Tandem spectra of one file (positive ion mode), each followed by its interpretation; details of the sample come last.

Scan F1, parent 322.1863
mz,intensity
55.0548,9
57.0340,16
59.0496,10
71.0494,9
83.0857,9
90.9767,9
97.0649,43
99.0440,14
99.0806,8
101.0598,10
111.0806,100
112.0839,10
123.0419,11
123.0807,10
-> C14H28NO7+; most likely C14H24O7 as [M+NH4]+. No structure assigned. Confidence 0.89. Retention time: 4.5 min.
Annotated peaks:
  55.0548: C4H7+
  57.0340: C3H5O+
  59.0496: C3H7O+
  71.0494: C4H7O+
  83.0857: C6H11+
  97.0649: C6H9O+
  99.0440: C5H7O2+
  99.0806: C6H11O+
  101.0598: C5H9O2+
  111.0806: C7H11O+

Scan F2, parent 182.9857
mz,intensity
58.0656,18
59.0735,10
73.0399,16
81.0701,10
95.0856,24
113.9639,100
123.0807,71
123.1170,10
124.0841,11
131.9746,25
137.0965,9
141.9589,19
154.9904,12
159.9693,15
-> Reads as iron adduct ion (FeC5H7N2O2+). Confidence 0.75. Retention time: 4.5 min.

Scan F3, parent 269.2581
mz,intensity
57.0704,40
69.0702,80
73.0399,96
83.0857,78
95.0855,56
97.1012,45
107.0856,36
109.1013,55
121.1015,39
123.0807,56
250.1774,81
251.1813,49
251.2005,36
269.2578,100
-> C16H33N2O+; most likely C16H32N2O as [M+H]+. No structure assigned. Confidence 0.74. Retention time: 5.2 min.
Annotated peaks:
  57.0704: C4H9+
  69.0702: C5H9+
  73.0399: C2H5N2O+
  83.0857: C6H11+
  95.0855: C7H11+
  97.1012: C7H13+
  107.0856: C8H11+
  109.1013: C8H13+
  121.1015: C9H13+
  269.2578: C16H33N2O+ precursor

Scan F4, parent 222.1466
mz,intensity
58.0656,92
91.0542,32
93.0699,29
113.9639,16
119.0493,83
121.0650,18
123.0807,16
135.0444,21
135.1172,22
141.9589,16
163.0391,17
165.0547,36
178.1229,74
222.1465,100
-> Ion formula C11H21NNaO2+; adduct and structure open. Another ion of the same compound would help confirm this. Retention time: 4.3 min.

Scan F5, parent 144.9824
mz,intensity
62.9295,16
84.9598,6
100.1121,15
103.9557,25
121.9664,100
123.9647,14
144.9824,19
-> Likely inorganic or metal-containing ion. Confidence 0.80. Retention time: 4.7 min.

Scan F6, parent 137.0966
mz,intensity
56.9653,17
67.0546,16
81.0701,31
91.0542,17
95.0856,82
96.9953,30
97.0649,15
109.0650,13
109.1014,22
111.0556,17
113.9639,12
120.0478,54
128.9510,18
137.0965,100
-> C9H13O+; most likely C9H12O as [M+H]+. No structure assigned. Confidence 0.76. Retention time: 4.4 min.
Structure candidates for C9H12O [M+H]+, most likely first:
  1-Phenyl-1-propanol, CCC(O)c1ccccc1, p=17%
  2-Phenyl-2-propanol, CC(C)(O)c1ccccc1, p=4%
  CC(CO)c1ccccc1, p=3%
  1-phenylpropan-2-ol, CC(O)Cc1ccccc1, p=3%
  other, p=73%
Annotated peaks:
  67.0546: C5H7+ (C4H6O lost)
  81.0701: C6H9+ (C3H4O lost)
  91.0542: C7H7+ (C2H6O lost)
  95.0856: C7H11+ (C2H2O lost)
  97.0649: C6H9O+ (C3H4 lost)
  109.0650: C7H9O+ (C2H4 lost)
  109.1014: C8H13+ (CO lost)
  137.0965: C9H13O+ precursor

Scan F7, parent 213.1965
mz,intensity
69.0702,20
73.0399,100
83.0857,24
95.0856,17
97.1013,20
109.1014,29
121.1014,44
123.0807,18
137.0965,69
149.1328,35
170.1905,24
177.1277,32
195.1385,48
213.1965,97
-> C12H25N2O+; most likely C12H24N2O as [M+H]+. No structure assigned. Confidence 0.82. Retention time: 4.6 min.
Annotated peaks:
  69.0702: C5H9+
  73.0399: C2H5N2O+
  83.0857: C6H11+
  95.0856: C7H11+
  97.1013: C7H13+
  109.1014: C8H13+
  121.1014: C9H13+ (C3H12N2O lost)
  149.1328: C11H17+ (CH8N2O lost)
  170.1905: C11H24N+ (HNCO lost)
  213.1965: C12H25N2O+ precursor

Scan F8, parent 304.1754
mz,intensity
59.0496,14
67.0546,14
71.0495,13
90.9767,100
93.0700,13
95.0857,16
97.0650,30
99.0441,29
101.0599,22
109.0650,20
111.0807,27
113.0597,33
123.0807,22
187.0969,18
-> Ion formula probably C14H26NO6+. A better scan would help confirm this. Confidence 0.85. Retention time: 4.7 min.
Annotated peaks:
  59.0496: C3H7O+
  67.0546: C5H7+
  71.0495: C4H7O+
  93.0700: C7H9+
  95.0857: C7H11+
  97.0650: C6H9O+
  99.0441: C5H7O2+
  101.0599: C5H9O2+
  109.0650: C7H9O+
  111.0807: C7H11O+
  113.0597: C6H9O2+
  187.0969: C9H15O4+

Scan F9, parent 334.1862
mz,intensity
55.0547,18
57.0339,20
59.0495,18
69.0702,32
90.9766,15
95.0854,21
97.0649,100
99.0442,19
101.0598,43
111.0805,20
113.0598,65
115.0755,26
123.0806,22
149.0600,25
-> C15H28NO7+; most likely C15H24O7 as [M+NH4]+. No structure assigned. Confidence 0.90. Retention time: 4.8 min.
Structure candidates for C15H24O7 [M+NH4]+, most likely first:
  CC1(C)OCC(C2OC(C)(C)OC2C2OC(C)(C)OC2=O)O1, p=11%
  other, p=89%
Annotated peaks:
  55.0547: C4H7+
  57.0339: C3H5O+
  59.0495: C3H7O+
  69.0702: C5H9+
  95.0854: C7H11+
  97.0649: C6H9O+
  99.0442: C5H7O2+
  101.0598: C5H9O2+
  111.0805: C7H11O+
  113.0598: C6H9O2+
  115.0755: C6H11O2+
  149.0600: C9H9O2+

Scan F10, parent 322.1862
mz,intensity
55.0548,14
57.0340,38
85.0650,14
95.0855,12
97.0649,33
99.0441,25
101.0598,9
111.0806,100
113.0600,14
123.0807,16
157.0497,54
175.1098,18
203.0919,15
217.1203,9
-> C14H28NO7+; most likely C14H24O7 as [M+NH4]+. No structure assigned. Confidence 0.87. Retention time: 4.6 min.
Annotated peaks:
  55.0548: C4H7+
  57.0340: C3H5O+
  85.0650: C5H9O+
  95.0855: C7H11+
  97.0649: C6H9O+
  99.0441: C5H7O2+
  101.0598: C5H9O2+
  111.0806: C7H11O+
  113.0600: C6H9O2+
  157.0497: C7H9O4+
  203.0919: C9H15O5+

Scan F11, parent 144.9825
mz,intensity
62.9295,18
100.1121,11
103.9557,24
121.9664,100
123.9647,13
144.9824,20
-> Likely inorganic or metal-containing ion. Confidence 0.80. Retention time: 5.1 min.

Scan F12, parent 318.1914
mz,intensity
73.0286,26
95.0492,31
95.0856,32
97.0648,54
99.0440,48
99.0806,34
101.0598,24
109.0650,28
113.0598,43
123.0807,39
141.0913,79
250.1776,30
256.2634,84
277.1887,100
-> Ion formula probably C15H28NO6+. Confidence 0.84. Retention time: 5.1 min.
Annotated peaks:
  73.0286: C3H5O2+
  95.0492: C6H7O+
  95.0856: C7H11+
  97.0648: C6H9O+
  99.0440: C5H7O2+
  99.0806: C6H11O+
  101.0598: C5H9O2+
  109.0650: C7H9O+
  113.0598: C6H9O2+
  141.0913: C8H13O2+

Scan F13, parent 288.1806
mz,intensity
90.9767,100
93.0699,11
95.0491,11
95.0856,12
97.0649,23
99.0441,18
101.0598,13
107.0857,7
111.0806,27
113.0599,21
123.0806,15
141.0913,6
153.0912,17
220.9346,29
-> Ion formula C14H26NO5+; adduct and structure open. Another ion of the same compound would help confirm this. Confidence 0.93. Retention time: 4.4 min.
Annotated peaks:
  93.0699: C7H9+
  95.0491: C6H7O+
  95.0856: C7H11+
  97.0649: C6H9O+
  99.0441: C5H7O2+
  101.0598: C5H9O2+
  107.0857: C8H11+
  111.0806: C7H11O+
  113.0599: C6H9O2+
  141.0913: C8H13O2+
  153.0912: C9H13O2+

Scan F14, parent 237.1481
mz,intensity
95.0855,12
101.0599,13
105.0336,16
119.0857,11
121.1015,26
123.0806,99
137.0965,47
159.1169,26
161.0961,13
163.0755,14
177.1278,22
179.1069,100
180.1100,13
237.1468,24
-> C14H21O3+; most likely C14H20O3 as [M+H]+. No structure assigned. Confidence 0.76. Retention time: 4.8 min.
Structure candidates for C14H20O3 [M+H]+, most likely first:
  CC(=O)C=C(C)C12OOC(C=C1C)CC2(C)C, p=22%
  CC(=O)C=C(C)C12OC1(C)C1OC1CC2(C)C, p=5%
  CC(=O)C=CC12OC1(C)C1(CCC2(C)C)CO1, p=3%
  other, p=70%
Annotated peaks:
  95.0855: C7H11+
  101.0599: C5H9O2+
  105.0336: C7H5O+
  119.0857: C9H11+
  121.1015: C9H13+
  137.0965: C9H13O+
  159.1169: C12H15+ (C2H6O3 lost)
  161.0961: C11H13O+ (C3H8O2 lost)
  163.0755: C10H11O2+ (C4H10O lost)
  177.1278: C12H17O+ (C2H4O2 lost)
  179.1069: C11H15O2+ (C3H6O lost)
  237.1468: C14H21O3+ precursor

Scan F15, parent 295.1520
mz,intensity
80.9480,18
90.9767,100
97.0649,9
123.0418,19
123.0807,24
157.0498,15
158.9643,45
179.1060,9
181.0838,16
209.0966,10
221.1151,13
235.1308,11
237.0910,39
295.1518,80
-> Ion formula C14H24NaO5+; adduct and structure open. Another ion of the same compound would help confirm this. Retention time: 4.5 min.

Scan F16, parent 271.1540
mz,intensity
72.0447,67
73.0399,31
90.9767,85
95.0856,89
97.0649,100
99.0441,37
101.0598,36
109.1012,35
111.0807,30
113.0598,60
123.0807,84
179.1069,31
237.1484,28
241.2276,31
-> Ion formula probably C14H23O5+. Confidence 0.79. Retention time: 4.3 min.
Annotated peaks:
  95.0856: C7H11+
  97.0649: C6H9O+
  99.0441: C5H7O2+
  101.0598: C5H9O2+
  109.1012: C8H13+
  111.0807: C7H11O+
  113.0598: C6H9O2+
  179.1069: C11H15O2+ (C3H8O3 lost)

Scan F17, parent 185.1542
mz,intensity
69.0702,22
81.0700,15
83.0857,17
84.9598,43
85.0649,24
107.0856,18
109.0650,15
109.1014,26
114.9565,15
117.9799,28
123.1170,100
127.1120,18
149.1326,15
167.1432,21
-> C11H21O2+; most likely C11H20O2 as [M+H]+. No structure assigned. Confidence 0.90. Retention time: 4.7 min.
Annotated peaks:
  69.0702: C5H9+
  81.0700: C6H9+
  83.0857: C6H11+
  85.0649: C5H9O+
  107.0856: C8H11+ (C3H10O2 lost)
  109.1014: C8H13+ (C3H8O2 lost)
  123.1170: C9H15+ (C2H6O2 lost)
  127.1120: C8H15O+ (C3H6O lost)
  149.1326: C11H17+ (2 H2O lost)
  167.1432: C11H19O+ (H2O lost)

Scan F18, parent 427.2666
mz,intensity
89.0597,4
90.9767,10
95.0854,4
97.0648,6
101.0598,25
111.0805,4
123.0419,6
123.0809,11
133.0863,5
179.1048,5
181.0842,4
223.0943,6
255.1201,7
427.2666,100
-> Small ions: 133.0863 C6H13O3+, 111.0805 C7H11O+, 101.0598 C5H9O2+, 97.0648 C6H9O+, 95.0854 C7H11+, 89.0597 C4H9O2+. Commonly read as 133.0863 (polyethylene glycol unit), though other structures fit. No confident formula. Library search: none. Retention time: 5.1 min.

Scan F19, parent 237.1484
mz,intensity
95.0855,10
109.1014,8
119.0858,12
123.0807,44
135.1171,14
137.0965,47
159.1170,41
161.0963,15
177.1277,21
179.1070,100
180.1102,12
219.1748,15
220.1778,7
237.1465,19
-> C14H21O3+; most likely C14H20O3 as [M+H]+. No structure assigned. Confidence 0.77. Retention time: 4.6 min.
Structure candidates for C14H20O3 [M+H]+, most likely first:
  CC(=O)C=C(C)C12OOC(C=C1C)CC2(C)C, p=47%
  CC(=O)C=C(C)C12OC1(C)C1OC1CC2(C)C, p=12%
  4-[5-(4-oxopentan-2-yl)furan-2-yl]pentan-2-one, CC(=O)CC(C)c1ccc(C(C)CC(C)=O)o1, p=10%
  other, p=31%
Annotated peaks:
  95.0855: C7H11+
  109.1014: C8H13+
  119.0858: C9H11+
  135.1171: C10H15+
  137.0965: C9H13O+
  159.1170: C12H15+ (C2H6O3 lost)
  161.0963: C11H13O+ (C3H8O2 lost)
  177.1277: C12H17O+ (C2H4O2 lost)
  179.1070: C11H15O2+ (C3H6O lost)
  237.1465: C14H21O3+ precursor

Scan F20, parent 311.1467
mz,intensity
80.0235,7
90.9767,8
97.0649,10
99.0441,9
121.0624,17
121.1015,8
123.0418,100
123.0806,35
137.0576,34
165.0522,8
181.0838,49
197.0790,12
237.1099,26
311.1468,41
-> C14H24NaO6+; most likely C14H24O6 as [M+Na]+. No structure assigned. Another ion of the same compound would help confirm this. Confidence 0.85. Retention time: 4.4 min.
Annotated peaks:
  97.0649: C6H9O+
  99.0441: C5H7O2+
  121.0624: C6H10NaO+
  121.1015: C9H13+
  123.0418: C5H8NaO2+
  137.0576: C6H10NaO2+
  165.0522: C7H10NaO3+
  181.0838: C8H14NaO3+
  197.0790: C8H14NaO4+
  237.1099: C11H18NaO4+ (C3H6O2 lost)
  311.1468: C14H24NaO6+ precursor

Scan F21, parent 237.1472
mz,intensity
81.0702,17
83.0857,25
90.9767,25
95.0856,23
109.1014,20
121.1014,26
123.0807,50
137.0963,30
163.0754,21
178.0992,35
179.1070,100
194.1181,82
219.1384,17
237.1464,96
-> Small ions: 137.0963 C9H13O+, 121.1014 C9H13+, 109.1014 C8H13+, 95.0856 C7H11+, 83.0857 C6H11+, 81.0702 C6H9+. No confident formula. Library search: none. Retention time: 5.0 min.

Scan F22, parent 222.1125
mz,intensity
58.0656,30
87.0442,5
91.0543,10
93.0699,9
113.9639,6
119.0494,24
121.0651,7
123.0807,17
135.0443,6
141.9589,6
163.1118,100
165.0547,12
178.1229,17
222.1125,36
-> Ion formula C12H16NO3+; adduct and structure open. A better scan would help confirm this. Confidence 0.93. Retention time: 4.7 min.
Annotated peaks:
  58.0656: C3H8N+
  87.0442: C4H7O2+
  91.0543: C7H7+
  93.0699: C7H9+
  119.0494: C8H7O+
  121.0651: C8H9O+
  135.0443: C8H7O2+ (C4H9NO lost)
  163.1118: C11H15O+ (CHNO2 lost)
  165.0547: C9H9O3+ (C3H7N lost)
  178.1229: C11H16NO+ (CO2 lost)
  222.1125: C12H16NO3+ precursor

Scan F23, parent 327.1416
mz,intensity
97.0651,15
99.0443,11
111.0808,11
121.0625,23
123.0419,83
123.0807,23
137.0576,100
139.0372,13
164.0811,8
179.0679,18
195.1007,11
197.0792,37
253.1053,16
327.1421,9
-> C14H24NaO7+; most likely C14H24O7 as [M+Na]+. No structure assigned. Confidence 0.74. Retention time: 4.6 min.
Annotated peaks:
  97.0651: C6H9O+
  99.0443: C5H7O2+
  111.0808: C7H11O+
  121.0625: C6H10NaO+
  123.0419: C5H8NaO2+
  137.0576: C6H10NaO2+
  139.0372: C5H8NaO3+
  179.0679: C8H12NaO3+
  197.0792: C8H14NaO4+
  253.1053: C11H18NaO5+ (C3H6O2 lost)
  327.1421: C14H24NaO7+ precursor

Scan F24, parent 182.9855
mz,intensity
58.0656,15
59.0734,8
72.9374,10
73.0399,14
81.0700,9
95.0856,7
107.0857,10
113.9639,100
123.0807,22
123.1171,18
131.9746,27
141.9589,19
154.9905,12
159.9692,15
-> Reads as iron adduct ion (FeC5H7N2O2+). Confidence 0.75. Retention time: 4.7 min.

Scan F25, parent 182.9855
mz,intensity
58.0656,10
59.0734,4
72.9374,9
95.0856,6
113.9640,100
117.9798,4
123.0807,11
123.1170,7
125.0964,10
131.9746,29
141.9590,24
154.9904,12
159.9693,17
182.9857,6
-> Likely inorganic or metal-containing ion. Confidence 0.80. Retention time: 5.1 min.

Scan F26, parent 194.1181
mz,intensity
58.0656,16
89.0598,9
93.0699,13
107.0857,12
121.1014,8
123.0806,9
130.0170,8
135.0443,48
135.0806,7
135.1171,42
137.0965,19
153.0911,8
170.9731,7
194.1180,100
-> Ion formula probably C11H16NO2+. Confidence 0.80. Retention time: 4.3 min.
Annotated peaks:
  58.0656: C3H8N+
  93.0699: C7H9+
  107.0857: C8H11+ (C3H5NO2 lost)
  121.1014: C9H13+ (C2H3NO2 lost)
  135.0443: C8H7O2+ (C3H9N lost)
  135.0806: C9H11O+ (C2H5NO lost)
  135.1171: C10H15+ (CHNO2 lost)
  137.0965: C9H13O+ (C2H3NO lost)
  153.0911: C9H13O2+ (C2H3N lost)
  194.1180: C11H16NO2+ precursor

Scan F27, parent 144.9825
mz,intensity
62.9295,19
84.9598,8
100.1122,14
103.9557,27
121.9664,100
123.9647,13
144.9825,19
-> Likely inorganic or metal-containing ion. Confidence 0.80. Retention time: 4.5 min.

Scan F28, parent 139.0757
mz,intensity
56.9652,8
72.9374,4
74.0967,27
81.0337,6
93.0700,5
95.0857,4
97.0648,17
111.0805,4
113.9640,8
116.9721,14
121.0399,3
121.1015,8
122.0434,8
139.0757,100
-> Ion formula probably C8H11O2+. May be an in-source fragment. Retention time: 4.3 min.

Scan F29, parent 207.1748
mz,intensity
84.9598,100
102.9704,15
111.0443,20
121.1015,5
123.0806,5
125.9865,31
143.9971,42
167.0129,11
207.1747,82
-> Ion formula C14H23O+; adduct and structure open. A better scan would help confirm this. Much of the strong signal is not assigned to this ion. Retention time: 4.4 min.

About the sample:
Mass spectrometer: Q Exactive
Run type: blank
Data set: Nicotine Feeding Response Metabolomics
Keywords: nicotine, untargetted metabolomics
